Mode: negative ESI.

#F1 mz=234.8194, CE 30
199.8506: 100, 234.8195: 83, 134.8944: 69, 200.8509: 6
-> Likely inorganic or metal-containing ion. Estimated probability 0.80. RT 6.0 min.

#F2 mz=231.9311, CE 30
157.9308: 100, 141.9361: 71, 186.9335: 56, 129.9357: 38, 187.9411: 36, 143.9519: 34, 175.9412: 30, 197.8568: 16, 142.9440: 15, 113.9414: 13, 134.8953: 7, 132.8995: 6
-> Likely inorganic or metal-containing ion. Estimated probability 0.80. RT 6.0 min.

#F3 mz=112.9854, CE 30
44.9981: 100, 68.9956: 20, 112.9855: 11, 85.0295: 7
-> Ion formula C2F3O2-; adduct and structure open. Some main peaks are unassigned, so the spectrum may be mixed. RT 6.1 min.

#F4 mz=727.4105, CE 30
283.2636: 100 C18H35O2-, 397.1338: 98 C15H25O12-, 415.1442: 41 C15H27O13-, 680.6190: 38, 89.0241: 27 C3H5O3-, 681.6234: 23, 101.0242: 22 C4H5O3-, 119.0345: 16 C4H7O4-, 235.0821: 15 C9H15O7-, 113.0242: 12 C5H5O3-, 125.0244: 11 C6H5O3-, 179.0555: 10 C6H11O6-, 143.0352: 8 C6H7O4-, 381.3372: 8 C24H45O3-, 161.0457: 7 C6H9O5-, 116.9284: 5, 97.0296: 5 C5H5O2-, 253.0927: 4 C9H17O8-, 283.3036: 4
-> Best ion formula, uncertain: C34H63O16-. RT 6.1 min.

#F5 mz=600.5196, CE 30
342.3002: 100 C20H40NO3-, 84.0453: 15 C4H6NO-, 310.2741: 9 C19H36NO2-, 465.3054: 7, 294.2798: 5 C19H36NO-, 328.2848: 5 C19H38NO3-, 152.9955: 4, 100.0402: 4 C4H6NO2-, 239.2379: 4 C16H31O-, 300.2910: 4 C18H38NO2-
-> Best ion formula, uncertain: C35H70NO6-. Class: Sphingolipids. Estimated probability 0.89. RT 6.1 min.

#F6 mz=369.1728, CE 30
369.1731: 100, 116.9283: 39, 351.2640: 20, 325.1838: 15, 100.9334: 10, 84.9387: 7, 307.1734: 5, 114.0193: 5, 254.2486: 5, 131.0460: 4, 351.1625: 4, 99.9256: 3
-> Losses from the precursor: CO2 to 325.1838. By mass alone: 114.0193 C4H4NO3-. RT 6.0 min.

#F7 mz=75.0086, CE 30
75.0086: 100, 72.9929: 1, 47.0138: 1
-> Ion formula C2H3O3-; adduct and structure open. A better scan would help confirm this. RT 6.1 min.

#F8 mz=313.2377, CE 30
295.2271: 100 C18H31O3- loss of H2O, 100.9334: 19, 313.2374: 17 C18H33O4- (precursor), 144.9231: 8, 200.8580: 4
-> Tentatively the lipid FA 18:1;O2 (C18H34O4, [M-H]-). Estimated probability 0.55. RT 6.0 min.

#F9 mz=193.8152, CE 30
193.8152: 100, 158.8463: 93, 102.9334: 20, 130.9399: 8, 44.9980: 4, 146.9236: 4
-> Likely inorganic or metal-containing ion. Estimated probability 0.80. RT 6.0 min.

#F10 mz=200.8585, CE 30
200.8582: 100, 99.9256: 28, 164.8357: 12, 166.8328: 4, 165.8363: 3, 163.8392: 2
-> Likely inorganic or metal-containing ion. Estimated probability 0.80. RT 6.1 min.

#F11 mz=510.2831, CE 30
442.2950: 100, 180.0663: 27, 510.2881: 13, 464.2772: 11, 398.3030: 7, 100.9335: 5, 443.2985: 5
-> Best ion formula, uncertain: C23H45NO9P-. RT 6.1 min.

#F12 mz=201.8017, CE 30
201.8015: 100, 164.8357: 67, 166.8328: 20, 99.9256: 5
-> Likely inorganic or metal-containing ion. Estimated probability 0.80. RT 6.0 min.

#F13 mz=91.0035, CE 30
44.9981: 100 CHO2- loss of CH2O2
-> Ion formula C2H3O4-; adduct and structure open. A better scan would help confirm this. Estimated probability 0.90. RT 6.1 min.

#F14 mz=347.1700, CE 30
301.1653: 100 C15H25O6- loss of CH2O2, 195.1384: 18 C12H19O2- loss of C4H8O6, 329.2489: 12, 311.2021: 7, 116.9286: 7, 285.2571: 6, 53.9056: 5, 121.9308: 5
-> Best ion formula, uncertain: C16H27O8-. Estimated probability 0.83. RT 6.1 min.

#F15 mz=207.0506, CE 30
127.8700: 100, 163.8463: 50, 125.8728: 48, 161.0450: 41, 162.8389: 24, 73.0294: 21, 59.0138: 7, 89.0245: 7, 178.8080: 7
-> Ion formula C7H11O7-; adduct and structure open. Some main peaks are unassigned, so the spectrum may be mixed. RT 6.1 min.

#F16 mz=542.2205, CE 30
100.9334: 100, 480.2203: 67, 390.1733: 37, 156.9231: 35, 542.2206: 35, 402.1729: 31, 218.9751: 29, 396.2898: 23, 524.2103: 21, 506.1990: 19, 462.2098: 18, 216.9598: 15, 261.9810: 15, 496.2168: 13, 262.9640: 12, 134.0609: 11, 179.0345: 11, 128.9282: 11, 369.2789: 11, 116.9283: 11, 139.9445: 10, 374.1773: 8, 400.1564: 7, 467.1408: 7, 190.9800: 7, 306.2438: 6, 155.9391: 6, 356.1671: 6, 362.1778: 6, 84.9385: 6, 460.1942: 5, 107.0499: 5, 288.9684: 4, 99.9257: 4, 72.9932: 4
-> Losses from the precursor: H2O to 524.2103, 2 H2O to 506.1990. By mass alone: 107.0499 C7H7O-. RT 6.1 min.

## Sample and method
Source: Mus musculus
Mass spectrometer: Thermo Orbitrap Exploris 120
Study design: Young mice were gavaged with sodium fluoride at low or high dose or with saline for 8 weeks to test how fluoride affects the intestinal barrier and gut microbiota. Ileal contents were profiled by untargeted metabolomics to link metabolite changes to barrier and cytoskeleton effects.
This injection: strain: C57BL/6J; dose: 24 mg/kg; treatment: sodium fluoride (gavage); extract: 80% methanol-water; material: ileal contents; time: 8 weeks
Data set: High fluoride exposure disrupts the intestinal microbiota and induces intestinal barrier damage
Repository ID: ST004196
